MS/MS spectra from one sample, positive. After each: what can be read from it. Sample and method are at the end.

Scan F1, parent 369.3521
161.133 100 (C12H17+)
369.352 100 (precursor)
147.116 87 (C11H15+)
109.101 73 (C8H13+)
149.131 62
135.116 60 (C10H15+)
123.116 59 (C9H15+)
81.070 48 (C6H9+)
95.085 43 (C7H11+)
175.147 43
Annotation: [M+H-2H2O]+ of C27H48O2; a weak lead is 5beta-cholestane-3alpha,7alpha-diol, CC(C)CCCC(C)C1CCC2C3C(O)CC4CC(O)CCC4(C)C3CCC12C or something close to it. Class: Steroids and steroid derivatives.
Candidates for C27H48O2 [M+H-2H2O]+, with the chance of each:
  0.13 5-beta-cholestan-3-beta,6-beta-diol, CC(C)CCCC(C)C1CCC2C3CC(O)C4CC(O)CCC4(C)C3CCC12C
  0.06 CC(C)CCCC(C)C1CCC2C3CCC4CC(O)CC(O)C4(C)C3CCC12C
  0.05 5beta-cholestane-3alpha,7alpha-diol, CC(C)CCCC(C)C1CCC2C3C(O)CC4CC(O)CCC4(C)C3CCC12C
  0.05 5alpha-Hydroxycholesterol, CC(C)CCCC(C)C1CCC2C3CCC4(O)CC(O)CCC4(C)C3CCC12C
  0.71 other

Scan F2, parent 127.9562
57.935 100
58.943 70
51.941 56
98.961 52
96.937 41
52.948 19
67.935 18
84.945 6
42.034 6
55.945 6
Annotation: Likely inorganic or metal-containing ion.

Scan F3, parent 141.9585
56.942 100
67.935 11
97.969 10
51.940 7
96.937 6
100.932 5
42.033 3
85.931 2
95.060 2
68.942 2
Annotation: Likely inorganic or metal-containing ion.

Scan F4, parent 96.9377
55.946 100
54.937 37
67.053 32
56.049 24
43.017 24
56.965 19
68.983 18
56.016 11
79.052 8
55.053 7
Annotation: Likely inorganic or metal-containing ion.

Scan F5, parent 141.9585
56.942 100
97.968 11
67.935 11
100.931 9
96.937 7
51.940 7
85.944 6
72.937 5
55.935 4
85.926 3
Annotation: Likely inorganic or metal-containing ion.

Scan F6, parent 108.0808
108.081 100 (precursor)
67.054 21 (C5H7+ (C2H3N lost))
65.039 14 (C5H5+ (C2H5N lost))
41.039 11 (C3H5+ (C4H5N lost))
93.056 11 (C6H7N+•)
92.050 9 (C6H6N+ (CH4 lost))
42.034 8 (C2H4N+ (C5H6 lost))
80.049 7 (C5H6N+ (C2H4 lost))
66.048 5
90.904 3
Annotation: Best ion formula, uncertain: C7H10N+. The call may need more than this one scan.

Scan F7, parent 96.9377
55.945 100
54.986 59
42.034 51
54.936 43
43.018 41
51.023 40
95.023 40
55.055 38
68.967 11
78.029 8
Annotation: Unassigned.

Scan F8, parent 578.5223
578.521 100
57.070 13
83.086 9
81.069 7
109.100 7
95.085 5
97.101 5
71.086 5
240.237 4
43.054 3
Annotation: By mass alone: 109.100 C8H13+, 97.101 C7H13+, 95.085 C7H11+, 83.086 C6H11+, 81.069 C6H9+, 57.070 C4H9+, 43.054 C3H7+.

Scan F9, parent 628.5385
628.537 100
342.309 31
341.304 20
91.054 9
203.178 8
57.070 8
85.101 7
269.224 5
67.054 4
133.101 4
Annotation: By mass alone: 133.101 C10H13+, 91.054 C7H7+, 85.101 C6H13+, 67.054 C5H7+, 57.070 C4H9+. Commonly read as 91.054 (benzyl or tropylium), though other structures fit.

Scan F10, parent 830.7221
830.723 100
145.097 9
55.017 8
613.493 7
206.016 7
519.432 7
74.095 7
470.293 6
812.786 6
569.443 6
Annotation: By mass alone: 145.097 C6H13N2O2+, 55.017 C3H3O+.

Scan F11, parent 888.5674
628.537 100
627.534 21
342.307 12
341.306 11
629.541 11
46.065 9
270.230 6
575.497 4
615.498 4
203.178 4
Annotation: The ion is C47H84O13P+. What was isolated is the M+1 isotope of that ion.

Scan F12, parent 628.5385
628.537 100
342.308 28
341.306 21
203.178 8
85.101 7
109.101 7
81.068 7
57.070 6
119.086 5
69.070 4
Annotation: By mass alone: 119.086 C9H11+, 109.101 C8H13+, 85.101 C6H13+, 69.070 C5H9+, 57.070 C4H9+.

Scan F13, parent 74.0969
46.066 100 (C2H8N+ (C2H4 lost))
44.050 30 (C2H6N+ (C2H6 lost))
74.097 28 (precursor)
45.058 6
56.935 2
Annotation: The ion is C4H12N+. May be an in-source fragment.

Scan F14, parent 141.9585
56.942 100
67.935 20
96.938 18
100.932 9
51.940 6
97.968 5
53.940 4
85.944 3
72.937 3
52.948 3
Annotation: Likely inorganic or metal-containing ion.

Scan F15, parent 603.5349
603.533 100 (precursor)
95.086 11 (C7H11+)
85.101 9 (C6H13+)
109.101 8 (C8H13+)
263.238 7
123.116 7 (C9H15+)
71.085 7 (C5H11+)
57.070 5 (C4H9+)
83.085 5 (C6H11+)
97.102 4 (C7H13+)
Annotation: Best ion formula, uncertain: C39H71O4+.

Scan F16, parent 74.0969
46.065 100 (C2H8N+ (C2H4 lost))
44.050 25 (C2H6N+ (C2H6 lost))
74.097 17 (precursor)
45.058 7
Annotation: The ion is C4H12N+. May be an in-source fragment.

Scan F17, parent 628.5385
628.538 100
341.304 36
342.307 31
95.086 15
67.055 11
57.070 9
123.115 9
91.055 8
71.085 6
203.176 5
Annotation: By mass alone: 95.086 C7H11+, 71.085 C5H11+, 57.070 C4H9+.

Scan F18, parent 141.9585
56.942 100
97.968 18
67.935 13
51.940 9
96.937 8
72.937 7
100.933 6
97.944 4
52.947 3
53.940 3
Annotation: Likely inorganic or metal-containing ion.

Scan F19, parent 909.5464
909.544 100 (precursor)
283.018 26 (C6H13NaO9P+)
649.511 9
650.515 3
627.538 2
119.085 1 (C9H11+)
95.086 1 (C7H11+)
628.536 1
147.120 1
598.495 1
Annotation: Tentatively the lipid PI 38:4 (C47H83O13P, [M+Na]+).

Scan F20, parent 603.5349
603.534 100 (precursor)
81.070 11 (C6H9+)
95.086 8 (C7H11+)
57.070 8 (C4H9+)
263.237 8 (C18H31O+)
67.054 7 (C5H7+)
71.086 6 (C5H11+)
97.101 5 (C7H13+)
123.117 5 (C9H15+)
83.084 5 (C6H11+)
Annotation: Ion C39H71O4+, likely [M+H-H2O]+ of C39H72O5; structure open. Class: Glycerolipids.

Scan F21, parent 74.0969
46.066 100 (C2H8N+ (C2H4 lost))
44.050 43 (C2H6N+ (C2H6 lost))
74.096 38 (precursor)
45.058 4
42.034 1
Annotation: The ion is C4H12N+. May be an in-source fragment.

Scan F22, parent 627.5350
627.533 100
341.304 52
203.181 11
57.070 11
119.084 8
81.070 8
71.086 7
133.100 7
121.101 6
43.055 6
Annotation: Candidate ion formulas, none certain: C41H71O4+ 0.64. If right, neutral C41H70O4, [M+H]+. Assuming C41H71O4+: peaks explained: 341.304 C21H41O3+, 133.100 C10H13+, 121.101 C9H13+, 81.070 C6H9+, 71.086 C5H11+, 57.070 C4H9+, 43.055 C3H7+.

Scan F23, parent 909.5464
909.544 100 (precursor)
283.018 20 (C6H13NaO9P+)
649.515 5
650.516 5
46.065 2
265.011 2
341.306 2 (C21H41O3+)
85.100 2
627.532 2
60.079 2
Annotation: Ion C47H83NaO13P+, likely [M+Na]+ of C47H83O13P; structure open. Class: Glycerophospholipids.

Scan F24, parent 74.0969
46.066 100 (C2H8N+ (C2H4 lost))
44.050 28 (C2H6N+ (C2H6 lost))
74.097 19 (precursor)
45.058 5
45.034 1
42.034 1
Annotation: The ion is C4H12N+. May be an in-source fragment.

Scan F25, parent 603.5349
603.533 100 (precursor)
81.071 12 (C6H9+)
83.085 10 (C6H11+)
71.085 7 (C5H11+)
67.054 7 (C5H7+)
95.086 6 (C7H11+)
137.132 6 (C10H17+)
79.054 5 (C6H7+)
109.101 4 (C8H13+)
151.147 4 (C11H19+)
Annotation: Best ion formula, uncertain: C39H71O4+.

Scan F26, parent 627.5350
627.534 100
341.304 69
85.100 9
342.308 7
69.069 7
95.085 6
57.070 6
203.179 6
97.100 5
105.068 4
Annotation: By mass alone: 95.085 C7H11+, 85.100 C6H13+, 69.069 C5H9+, 57.070 C4H9+.

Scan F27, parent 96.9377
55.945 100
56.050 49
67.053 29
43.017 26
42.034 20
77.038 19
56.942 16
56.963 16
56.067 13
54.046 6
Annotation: Likely inorganic or metal-containing ion. This scan alone may not settle the call.

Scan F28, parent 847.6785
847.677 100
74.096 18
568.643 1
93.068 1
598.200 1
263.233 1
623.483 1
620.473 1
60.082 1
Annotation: The ion is C53H92NaO6+. This ion alone may not settle the call.

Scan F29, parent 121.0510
121.051 100 (precursor)
94.040 56 (C4H4N3+ (HCN lost))
67.029 15 (C3H3N2+ (C2H2N2 lost))
52.018 5 (C3H2N+ (C2H3N3 lost))
43.030 2
69.045 1
78.045 1
104.048 1
Annotation: [M+H]+ of C5H4N4, probably Purine, c1ncc2nc[nH]c2n1.
Candidates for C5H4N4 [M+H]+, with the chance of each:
  0.86 Purine, c1ncc2nc[nH]c2n1
  0.14 other

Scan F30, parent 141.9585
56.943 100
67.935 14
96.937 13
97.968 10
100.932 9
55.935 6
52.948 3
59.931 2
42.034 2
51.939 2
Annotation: Likely inorganic or metal-containing ion.

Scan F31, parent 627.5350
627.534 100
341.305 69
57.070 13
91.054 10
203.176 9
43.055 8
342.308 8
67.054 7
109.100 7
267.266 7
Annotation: By mass alone: 91.054 C7H7+, 67.054 C5H7+, 57.070 C4H9+, 43.055 C3H7+.

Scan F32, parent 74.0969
46.066 100 (C2H8N+ (C2H4 lost))
44.050 34 (C2H6N+ (C2H6 lost))
74.097 32 (precursor)
45.058 7
43.018 1
Annotation: The ion is C4H12N+. May be an in-source fragment.

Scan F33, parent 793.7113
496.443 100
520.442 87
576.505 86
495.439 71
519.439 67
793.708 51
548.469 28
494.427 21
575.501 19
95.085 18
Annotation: By mass alone: 95.085 C7H11+.

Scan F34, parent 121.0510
121.051 100 (precursor)
94.040 56 (C4H4N3+ (HCN lost))
67.029 21 (C3H3N2+ (C2H2N2 lost))
52.019 7 (C3H2N+ (C2H3N3 lost))
43.030 4
65.040 2
69.046 1
59.931 1
Annotation: [M+H]+ of C5H4N4, probably Purine, c1ncc2nc[nH]c2n1.
Candidates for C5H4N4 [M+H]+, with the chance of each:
  0.86 Purine, c1ncc2nc[nH]c2n1
  0.14 other

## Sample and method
Source: Homo sapiens
Acquired on: 6545 Q-TOF LC/MS
Study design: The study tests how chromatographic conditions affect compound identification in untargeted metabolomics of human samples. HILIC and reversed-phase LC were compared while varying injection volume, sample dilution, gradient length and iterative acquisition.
Dose: 15 uL injection
Study: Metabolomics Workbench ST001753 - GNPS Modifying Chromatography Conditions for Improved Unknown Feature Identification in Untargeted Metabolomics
